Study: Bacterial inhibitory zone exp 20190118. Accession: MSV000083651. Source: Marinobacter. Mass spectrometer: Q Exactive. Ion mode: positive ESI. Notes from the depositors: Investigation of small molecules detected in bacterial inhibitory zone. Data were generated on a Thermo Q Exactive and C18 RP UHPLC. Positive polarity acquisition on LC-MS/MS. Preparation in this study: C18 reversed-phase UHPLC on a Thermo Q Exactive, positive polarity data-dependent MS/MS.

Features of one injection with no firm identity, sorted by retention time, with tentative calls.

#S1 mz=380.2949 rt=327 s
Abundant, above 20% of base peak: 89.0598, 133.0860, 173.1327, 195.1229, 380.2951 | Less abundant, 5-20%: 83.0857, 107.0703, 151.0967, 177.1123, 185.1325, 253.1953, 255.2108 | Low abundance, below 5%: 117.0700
Composition C26H38NO+; not identified further. This scan alone may not settle the call. Some main peaks are unassigned, so the spectrum may be mixed.

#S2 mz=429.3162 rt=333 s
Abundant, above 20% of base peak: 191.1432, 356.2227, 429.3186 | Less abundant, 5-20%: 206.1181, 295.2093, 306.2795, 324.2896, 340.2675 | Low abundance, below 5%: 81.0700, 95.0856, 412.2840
Ion formula probably C22H46NaO6+. This ion alone may not settle the call. Estimated probability 0.54.
Peak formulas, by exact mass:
81.0700 C6H9+
95.0856 C7H11+
191.1432 C13H19O+
429.3186 C22H46NaO6+ precursor

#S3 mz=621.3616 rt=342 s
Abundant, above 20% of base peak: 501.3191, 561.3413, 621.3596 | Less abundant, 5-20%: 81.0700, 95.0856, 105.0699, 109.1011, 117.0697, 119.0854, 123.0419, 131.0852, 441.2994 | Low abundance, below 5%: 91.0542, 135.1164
Neutral losses: C2H4O2 to 561.3413, C6H12O6 to 441.2994. Low-mass fragments fit 135.1164 C10H15+, 131.0852 C10H11+, 119.0854 C9H11+, 117.0697 C9H9+, 109.1011 C8H13+, 105.0699 C8H9+, 95.0856 C7H11+, 91.0542 C7H7+, 81.0700 C6H9+.

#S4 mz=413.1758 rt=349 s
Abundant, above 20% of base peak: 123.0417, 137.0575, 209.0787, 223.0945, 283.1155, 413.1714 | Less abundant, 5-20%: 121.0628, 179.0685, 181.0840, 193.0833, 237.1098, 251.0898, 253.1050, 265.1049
Ion C18H30NaO9+, likely [M+Na]+ of C18H30O9; structure open. Estimated probability 0.83.
Peak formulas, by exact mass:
121.0628 C6H10NaO+
123.0417 C5H8NaO2+
137.0575 C6H10NaO2+
179.0685 C8H12NaO3+
181.0840 C8H14NaO3+
193.0833 C9H14NaO3+
209.0787 C9H14NaO4+
223.0945 C10H16NaO4+ (C8H14O5 lost)
237.1098 C11H18NaO4+ (C7H12O5 lost)
251.0898 C11H16NaO5+ (C7H14O4 lost)
253.1050 C11H18NaO5+ (C7H12O4 lost)
265.1049 C12H18NaO5+ (C6H12O4 lost)
283.1155 C12H20NaO6+ (C6H10O3 lost)

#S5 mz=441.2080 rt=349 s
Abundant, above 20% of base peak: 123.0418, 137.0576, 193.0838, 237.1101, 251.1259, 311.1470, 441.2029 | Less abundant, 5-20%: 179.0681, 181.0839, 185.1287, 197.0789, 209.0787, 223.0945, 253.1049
Ion C20H34NaO9+, likely [M+Na]+ of C20H34O9; structure open. Estimated probability 0.86.
Peak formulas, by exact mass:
123.0418 C5H8NaO2+
137.0576 C6H10NaO2+
179.0681 C8H12NaO3+
181.0839 C8H14NaO3+
193.0838 C9H14NaO3+
197.0789 C8H14NaO4+
209.0787 C9H14NaO4+
223.0945 C10H16NaO4+
237.1101 C11H18NaO4+
251.1259 C12H20NaO4+ (C8H14O5 lost)
253.1049 C11H18NaO5+ (C9H16O4 lost)
311.1470 C14H24NaO6+ (C6H10O3 lost)

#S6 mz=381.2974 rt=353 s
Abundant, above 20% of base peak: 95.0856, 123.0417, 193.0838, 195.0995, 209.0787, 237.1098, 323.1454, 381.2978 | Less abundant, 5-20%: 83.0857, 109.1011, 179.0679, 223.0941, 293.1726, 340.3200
Low-mass fragments fit 109.1011 C8H13+, 95.0856 C7H11+, 83.0857 C6H11+.

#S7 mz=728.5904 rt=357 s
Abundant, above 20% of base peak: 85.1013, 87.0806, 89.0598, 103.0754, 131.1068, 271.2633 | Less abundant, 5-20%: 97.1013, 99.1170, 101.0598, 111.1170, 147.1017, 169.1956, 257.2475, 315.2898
Tentatively CCCCCCCCCCCCOCC(C)OCC(C)OCC(C)OCC(C)OCC(C)OCC(C)OCCOCCOCCOCCO or a related isomer (C38H78O11, [M+NH4]+). Estimated probability 0.51.
Peak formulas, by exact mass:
85.1013 C6H13+
87.0806 C5H11O+
97.1013 C7H13+
99.1170 C7H15+
101.0598 C5H9O2+
103.0754 C5H11O2+
111.1170 C8H15+
131.1068 C7H15O2+
147.1017 C7H15O3+
169.1956 C12H25+
257.2475 C16H33O2+
271.2633 C17H35O2+
315.2898 C19H39O3+

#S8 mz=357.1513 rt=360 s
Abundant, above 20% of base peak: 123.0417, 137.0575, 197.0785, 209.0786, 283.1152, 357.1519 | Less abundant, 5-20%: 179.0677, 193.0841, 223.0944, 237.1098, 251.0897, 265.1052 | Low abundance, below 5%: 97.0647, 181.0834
Ion C15H26NaO8+, likely [M+Na]+ of C15H26O8; structure open. Estimated probability 0.84.
Peak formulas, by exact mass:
97.0647 C6H9O+
123.0417 C5H8NaO2+
137.0575 C6H10NaO2+
179.0677 C8H12NaO3+ (C7H14O5 lost)
181.0834 C8H14NaO3+ (C7H12O5 lost)
193.0841 C9H14NaO3+ (C6H12O5 lost)
197.0785 C8H14NaO4+ (C7H12O4 lost)
209.0786 C9H14NaO4+ (C6H12O4 lost)
223.0944 C10H16NaO4+ (C5H10O4 lost)
237.1098 C11H18NaO4+ (C4H8O4 lost)
251.0897 C11H16NaO5+ (C4H10O3 lost)
265.1052 C12H18NaO5+ (C3H8O3 lost)
283.1152 C12H20NaO6+ (C3H6O2 lost)
357.1519 C15H26NaO8+ precursor

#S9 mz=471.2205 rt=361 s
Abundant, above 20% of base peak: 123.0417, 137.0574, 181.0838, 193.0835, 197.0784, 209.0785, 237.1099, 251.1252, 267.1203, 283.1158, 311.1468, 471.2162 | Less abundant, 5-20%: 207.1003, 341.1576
Tentative formulas, best first: C21H36NaO10+, score 0.31.

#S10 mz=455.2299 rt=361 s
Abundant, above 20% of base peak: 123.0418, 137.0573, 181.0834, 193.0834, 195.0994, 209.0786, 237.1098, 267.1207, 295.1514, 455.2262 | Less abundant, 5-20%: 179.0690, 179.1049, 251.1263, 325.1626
No annotation.

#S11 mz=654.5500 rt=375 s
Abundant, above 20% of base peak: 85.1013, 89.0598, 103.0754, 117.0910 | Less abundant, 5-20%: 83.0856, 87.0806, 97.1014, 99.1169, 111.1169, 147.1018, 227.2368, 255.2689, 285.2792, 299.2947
Tentatively CCCCCCCCCCCCCOCC(C)OCC(C)OCC(C)OCC(C)OCC(C)OCC(C)OCCOCCO or a related isomer (C35H72O9, [M+NH4]+). Estimated probability 0.50.
Candidates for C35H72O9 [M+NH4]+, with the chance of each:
CCCCCCCCCCCCCCOCC(C)OCC(C)OCC(C)OCC(C)OCC(C)OCCOCCOCCO (12%)
CCCCCCCCCCCCCOCC(C)OCC(C)OCC(C)OCC(C)OCC(C)OCC(C)OCCOCCO (5%)
other (83%)
Peak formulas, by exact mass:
83.0856 C6H11+
85.1013 C6H13+
87.0806 C5H11O+
97.1014 C7H13+
99.1169 C7H15+
103.0754 C5H11O2+
111.1169 C8H15+
117.0910 C6H13O2+
147.1018 C7H15O3+
227.2368 C15H31O+
255.2689 C17H35O+
285.2792 C18H37O2+
299.2947 C19H39O2+

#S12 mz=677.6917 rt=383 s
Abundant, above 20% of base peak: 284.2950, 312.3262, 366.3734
Tentative formulas, best first: C44H89N2O2+, score 0.75. Top candidate: [M+H]+ of C44H88N2O2. Assuming C44H89N2O2+: fragment formulas: 366.3734 C24H48NO+, 312.3262 C20H42NO+, 284.2950 C18H38NO+.

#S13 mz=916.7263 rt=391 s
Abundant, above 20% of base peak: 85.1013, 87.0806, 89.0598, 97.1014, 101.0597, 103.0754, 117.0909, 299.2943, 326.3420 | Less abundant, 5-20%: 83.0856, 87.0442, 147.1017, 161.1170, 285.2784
Low-mass fragments fit 147.1017 C7H15O3+, 97.1014 C7H13+, 89.0598 C4H9O2+, 87.0806 C5H11O+, 87.0442 C4H7O2+, 85.1013 C6H13+, 83.0856 C6H11+. Often a marker: 89.0598 (polyethylene glycol unit); isomers are possible.

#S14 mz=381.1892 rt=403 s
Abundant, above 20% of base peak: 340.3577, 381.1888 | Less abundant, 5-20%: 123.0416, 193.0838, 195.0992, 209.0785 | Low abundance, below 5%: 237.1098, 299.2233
Ion C18H30NaO7+, likely [M+Na]+ of C18H30O7; structure open. Some main peaks are unassigned, so the spectrum may be mixed.

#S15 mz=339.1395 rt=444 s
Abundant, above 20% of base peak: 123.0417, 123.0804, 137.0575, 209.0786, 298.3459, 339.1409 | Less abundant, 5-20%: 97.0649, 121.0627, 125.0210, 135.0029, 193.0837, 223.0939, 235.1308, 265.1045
Ion C15H24NaO7+, likely [M+Na]+ of C15H24O7; structure open. Estimated probability 0.87.
Peak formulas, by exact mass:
97.0649 C6H9O+
121.0627 C6H10NaO+
123.0417 C5H8NaO2+
123.0804 C8H11O+
125.0210 C4H6NaO3+
137.0575 C6H10NaO2+
193.0837 C9H14NaO3+ (C6H10O4 lost)
209.0786 C9H14NaO4+ (C6H10O3 lost)
223.0939 C10H16NaO4+ (C5H8O3 lost)
235.1308 C12H20NaO3+ (C3H4O4 lost)
265.1045 C12H18NaO5+ (C3H6O2 lost)
339.1409 C15H24NaO7+ precursor

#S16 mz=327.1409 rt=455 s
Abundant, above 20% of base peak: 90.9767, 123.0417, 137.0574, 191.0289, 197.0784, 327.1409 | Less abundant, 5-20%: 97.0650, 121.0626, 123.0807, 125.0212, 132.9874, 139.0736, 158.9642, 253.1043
Ion C14H24NaO7+, likely [M+Na]+ of C14H24O7; structure open. Estimated probability 0.87.
Peak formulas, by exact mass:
97.0650 C6H9O+
121.0626 C6H10NaO+
123.0417 C5H8NaO2+
123.0807 C8H11O+
125.0212 C4H6NaO3+
137.0574 C6H10NaO2+ (C8H14O5 lost)
139.0736 C6H12NaO2+ (C8H12O5 lost)
197.0784 C8H14NaO4+ (C6H10O3 lost)
253.1043 C11H18NaO5+ (C3H6O2 lost)
327.1409 C14H24NaO7+ precursor

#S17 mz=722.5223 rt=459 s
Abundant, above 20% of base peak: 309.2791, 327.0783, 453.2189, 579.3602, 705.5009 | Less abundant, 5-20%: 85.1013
Ion formula probably C45H73NO4P+. Estimated probability 0.51.
Candidates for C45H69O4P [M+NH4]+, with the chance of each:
tris(4-nonylphenyl) phosphate, CCCCCCCCCc1ccc(OP(=O)(Oc2ccc(CCCCCCCCC)cc2)Oc2ccc(CCCCCCCCC)cc2)cc1 (20%)
tris(2-nonylphenyl) phosphate, CCCCCCCCCc1ccccc1OP(=O)(Oc1ccccc1CCCCCCCCC)Oc1ccccc1CCCCCCCCC (5%)
(3-nonylphenyl) bis(4-nonylphenyl) phosphate, CCCCCCCCCc1ccc(OP(=O)(Oc2ccc(CCCCCCCCC)cc2)Oc2cccc(CCCCCCCCC)c2)cc1 (3%)
CC(C)CCCCCCc1ccc(OP(=O)(Oc2ccc(CCCCCCC(C)C)cc2)Oc2ccc(CCCCCCC(C)C)cc2)cc1 (in silico) (3%)
other (69%)
Peak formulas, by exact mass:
85.1013 C6H13+
327.0783 C18H16O4P+
453.2189 C27H34O4P+
579.3602 C36H52O4P+ (C9H21N lost)
705.5009 C45H70O4P+ (NH3 lost)

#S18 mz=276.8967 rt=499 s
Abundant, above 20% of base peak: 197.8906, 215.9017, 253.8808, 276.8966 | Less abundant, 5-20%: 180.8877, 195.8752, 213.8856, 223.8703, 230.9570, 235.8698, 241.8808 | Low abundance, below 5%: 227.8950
Reads as inorganic or metal-containing ion. Estimated probability 0.80.
